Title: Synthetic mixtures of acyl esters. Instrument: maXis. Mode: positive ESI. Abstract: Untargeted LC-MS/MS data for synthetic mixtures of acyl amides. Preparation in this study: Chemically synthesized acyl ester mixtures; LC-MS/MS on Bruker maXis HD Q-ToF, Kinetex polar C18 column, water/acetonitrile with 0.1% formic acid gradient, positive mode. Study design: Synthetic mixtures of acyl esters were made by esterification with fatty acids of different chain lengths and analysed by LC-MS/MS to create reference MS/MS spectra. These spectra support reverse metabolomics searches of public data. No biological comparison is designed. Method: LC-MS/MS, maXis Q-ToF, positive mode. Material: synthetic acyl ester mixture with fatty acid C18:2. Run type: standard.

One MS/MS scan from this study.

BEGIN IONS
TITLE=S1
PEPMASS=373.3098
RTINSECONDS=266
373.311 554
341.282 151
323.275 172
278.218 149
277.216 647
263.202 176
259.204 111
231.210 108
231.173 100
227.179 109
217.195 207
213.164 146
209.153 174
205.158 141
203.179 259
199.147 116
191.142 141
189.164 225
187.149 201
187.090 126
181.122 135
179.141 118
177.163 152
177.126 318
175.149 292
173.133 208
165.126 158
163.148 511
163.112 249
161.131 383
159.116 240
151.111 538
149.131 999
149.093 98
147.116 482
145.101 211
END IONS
Ion formula probably C25H41O2+. (p = 0.73).
Structure candidates, most likely first: COC(=O)CCC(C)C1CCC2C3C=CC4CCCCC4(C)C3CCC12C as [M+H]+ 0.24 | COC(=O)CCC(C)C1CCC2C3CCC4CC(O)CCC4(C)C3CCC12C as [M+H-H2O]+ 0.10 | other 0.66
Fragment ions: 173.133 = C13H17+ | 177.126 = C12H17O+ loss of C13H24O | 177.163 = C13H21+ loss of C12H20O2 | 181.122 = C11H17O2+ loss of C14H24 | 189.164 = C14H21+ loss of C11H20O2 | 191.142 = C13H19O+ loss of C12H22O | 203.179 = C15H23+ loss of C10H18O2 | 205.158 = C14H21O+ loss of C11H20O | 209.153 = C13H21O2+ loss of C12H20 | 213.164 = C16H21+ loss of C9H20O2 | 217.195 = C16H25+ loss of C9H16O2 | 227.179 = C17H23+ loss of C8H18O2 | 231.173 = C16H23O+ loss of C9H18O | 231.210 = C17H27+ loss of C8H14O2 | 341.282 = C24H37O+ loss of CH4O | 373.311 = precursor
